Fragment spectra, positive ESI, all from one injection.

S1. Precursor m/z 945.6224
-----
473.4366;999
417.3849;286
361.2900;237 C27H37+
474.2758;50
305.2192;28
-----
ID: Best ion formula, uncertain: C58H91O6P2+. This ion alone may not settle the call. Eluted at 38.7 min.

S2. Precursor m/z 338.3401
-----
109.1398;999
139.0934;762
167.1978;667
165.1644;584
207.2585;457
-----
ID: Best ion formula, uncertain: C22H44NO+. Much of the strong signal is not assigned to this ion. Eluted at 39.2 min.

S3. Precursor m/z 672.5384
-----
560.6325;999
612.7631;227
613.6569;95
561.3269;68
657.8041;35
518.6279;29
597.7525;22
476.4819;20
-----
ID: Reads as inorganic or metal-containing ion. This scan alone may not settle the call. Eluted at 39.4 min.

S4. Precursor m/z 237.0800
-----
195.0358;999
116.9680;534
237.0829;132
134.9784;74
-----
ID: Reads as calcium adduct ion (CaC8H21O3S+). Eluted at 39.1 min.

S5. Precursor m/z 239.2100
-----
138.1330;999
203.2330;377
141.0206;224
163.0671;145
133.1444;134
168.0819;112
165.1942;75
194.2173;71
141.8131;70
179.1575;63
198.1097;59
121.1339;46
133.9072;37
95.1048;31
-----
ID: Best ion formula, uncertain: C14H27N2O+. This scan alone may not settle the call. Much of the strong signal is not assigned to this ion. Eluted at 38.1 min.

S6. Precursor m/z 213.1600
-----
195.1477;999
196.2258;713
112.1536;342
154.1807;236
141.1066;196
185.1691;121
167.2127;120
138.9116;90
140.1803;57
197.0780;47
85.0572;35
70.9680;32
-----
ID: Best ion formula, uncertain: C11H21N2O2+. This scan alone may not settle the call. Much of the strong signal is not assigned to this ion. Eluted at 38.3 min.

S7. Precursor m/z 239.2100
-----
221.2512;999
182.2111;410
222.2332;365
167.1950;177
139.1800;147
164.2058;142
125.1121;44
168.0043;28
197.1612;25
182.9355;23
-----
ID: The ion is C14H27N2O+. This scan alone may not settle the call. Much of the strong signal is not assigned to this ion. Eluted at 39.3 min.

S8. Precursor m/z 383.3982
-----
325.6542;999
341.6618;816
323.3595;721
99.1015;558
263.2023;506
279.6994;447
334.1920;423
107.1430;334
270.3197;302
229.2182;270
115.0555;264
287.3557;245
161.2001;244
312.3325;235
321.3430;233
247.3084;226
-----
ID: The ion is C24H51N2O+. This scan alone may not settle the call. Eluted at 39.5 min.

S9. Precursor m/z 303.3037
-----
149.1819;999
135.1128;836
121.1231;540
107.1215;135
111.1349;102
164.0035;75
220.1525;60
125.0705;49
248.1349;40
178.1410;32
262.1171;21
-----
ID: The ion is C22H39+. This scan alone may not settle the call. Much of the strong signal is not assigned to this ion. Eluted at 39.5 min.

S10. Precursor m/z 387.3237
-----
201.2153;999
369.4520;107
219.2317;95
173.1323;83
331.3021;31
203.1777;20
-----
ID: Best ion formula, uncertain: C24H44NaO2+. This ion alone may not settle the call. Eluted at 39.0 min.

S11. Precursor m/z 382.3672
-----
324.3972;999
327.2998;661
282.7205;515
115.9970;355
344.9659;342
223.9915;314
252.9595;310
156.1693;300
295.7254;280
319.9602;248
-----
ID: Best ion formula, uncertain: C24H48NO2+. Much of the strong signal is not assigned to this ion. Eluted at 38.4 min.

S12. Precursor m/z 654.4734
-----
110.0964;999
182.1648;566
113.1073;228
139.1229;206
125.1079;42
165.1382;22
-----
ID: Small ions: 139.1229 C8H15N2+, 113.1073 C6H13N2+, 110.0964 C7H12N+. Eluted at 38.8 min.

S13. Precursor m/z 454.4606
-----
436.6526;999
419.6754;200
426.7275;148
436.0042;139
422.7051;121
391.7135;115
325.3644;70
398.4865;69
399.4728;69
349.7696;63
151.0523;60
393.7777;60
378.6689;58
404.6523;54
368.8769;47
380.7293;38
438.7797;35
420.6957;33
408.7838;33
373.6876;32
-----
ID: The ion is C29H60NO2+. This scan alone may not settle the call. Much of the strong signal is not assigned to this ion. Eluted at 39.4 min.

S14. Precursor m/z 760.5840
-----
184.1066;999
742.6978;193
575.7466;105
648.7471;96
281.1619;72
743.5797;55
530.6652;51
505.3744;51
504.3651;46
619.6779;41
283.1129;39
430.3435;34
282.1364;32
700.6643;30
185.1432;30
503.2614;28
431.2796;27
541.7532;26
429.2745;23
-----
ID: Best ion formula, uncertain: C42H83NO8P+. Much of the strong signal is not assigned to this ion. Eluted at 38.5 min.

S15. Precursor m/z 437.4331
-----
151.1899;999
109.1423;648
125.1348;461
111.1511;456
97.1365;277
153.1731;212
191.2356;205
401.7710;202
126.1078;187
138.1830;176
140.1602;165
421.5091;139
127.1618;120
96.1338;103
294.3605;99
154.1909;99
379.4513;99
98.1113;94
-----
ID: Best ion formula, uncertain: C29H57O2+. This scan alone may not settle the call. Much of the strong signal is not assigned to this ion. Eluted at 39.4 min.

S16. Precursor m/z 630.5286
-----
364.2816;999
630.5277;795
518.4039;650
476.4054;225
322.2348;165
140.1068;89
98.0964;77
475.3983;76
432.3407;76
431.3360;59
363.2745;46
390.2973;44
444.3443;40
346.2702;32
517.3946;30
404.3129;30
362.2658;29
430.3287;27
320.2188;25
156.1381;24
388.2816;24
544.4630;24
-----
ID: Reads as inorganic or metal-containing ion. This scan alone may not settle the call. Eluted at 38.5 min.

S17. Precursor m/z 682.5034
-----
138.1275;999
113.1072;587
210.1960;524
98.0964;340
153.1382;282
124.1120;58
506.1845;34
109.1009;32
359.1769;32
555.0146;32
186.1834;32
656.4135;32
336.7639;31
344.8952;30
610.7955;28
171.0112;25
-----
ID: Small ions: 153.1382 C9H17N2+, 138.1275 C9H16N+, 124.1120 C8H14N+, 113.1072 C6H13N2+, 98.0964 C6H12N+. Eluted at 38.6 min.

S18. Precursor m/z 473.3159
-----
473.3173;999 C29H46O3P+ precursor
417.2549;828 C25H38O3P+ loss of C4H8
361.1922;296 C21H30O3P+
305.1303;22
-----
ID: Likely formula C29H45O3P ([M+H]+, ion C29H46O3P+). Class: Benzene and substituted derivatives. Eluted at 39.5 min.
Ranked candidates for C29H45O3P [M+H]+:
CC(C)(C)c1ccc(OP(C)(=O)Oc2ccc(C(C)(C)C)cc2C(C)(C)C)c(C(C)(C)C)c1 (0.30)
bis(2,4-ditert-butylphenyl) methyl phosphite, COP(Oc1ccc(C(C)(C)C)cc1C(C)(C)C)Oc1ccc(C(C)(C)C)cc1C(C)(C)C (0.11)
Cc1cc(C(C)(C)C)c(OP(O)Oc2ccc(C(C)(C)C)cc2C(C)(C)C)c(C(C)(C)C)c1 (0.04)
Cc1cc(C(C)(C)C)cc(C(C)(C)C)c1OP(O)Oc1ccc(C(C)(C)C)cc1C(C)(C)C (0.03)
something else (0.52)

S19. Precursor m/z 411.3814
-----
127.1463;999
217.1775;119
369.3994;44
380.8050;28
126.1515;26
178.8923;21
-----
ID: Best ion formula, uncertain: C26H51O3+. This scan alone may not settle the call. Much of the strong signal is not assigned to this ion. Eluted at 39.5 min.

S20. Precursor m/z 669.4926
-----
486.4279;999
146.9818;342 C2H5NaO4P+
610.4200;110 C32H62NNaO6P+ loss of C3H9N
446.4355;66
464.4462;28
252.2323;23
-----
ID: Tentatively the lipid SM 30:1;O2 (C35H71N2O6P, [M+Na]+). Eluted at 38.0 min.

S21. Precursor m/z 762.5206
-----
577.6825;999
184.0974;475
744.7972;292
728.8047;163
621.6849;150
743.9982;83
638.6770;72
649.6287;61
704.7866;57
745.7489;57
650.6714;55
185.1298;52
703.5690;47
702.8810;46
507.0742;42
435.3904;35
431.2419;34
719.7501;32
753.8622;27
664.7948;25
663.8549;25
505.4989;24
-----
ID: Best ion formula, uncertain: C40H77NO10P+. This scan alone may not settle the call. Much of the strong signal is not assigned to this ion. Eluted at 39.2 min.

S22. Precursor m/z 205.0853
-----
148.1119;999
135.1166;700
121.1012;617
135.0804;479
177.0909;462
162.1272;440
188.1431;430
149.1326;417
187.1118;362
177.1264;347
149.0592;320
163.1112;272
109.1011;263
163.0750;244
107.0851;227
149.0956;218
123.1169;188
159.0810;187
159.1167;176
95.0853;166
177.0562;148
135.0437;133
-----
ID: Best ion formula, uncertain: C12H13O3+. The call may need more than this one scan. Eluted at 38.6 min.

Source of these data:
Species: Homo sapiens
MS platform: LTQ Orbitrap Velos
Sample: time: 12 h; material: primary human airway epithelial cells; treatment: mock infection; method: lipidomics LC-MS/MS positive mode, HSS T3 column, LTQ Orbitrap Velos
Data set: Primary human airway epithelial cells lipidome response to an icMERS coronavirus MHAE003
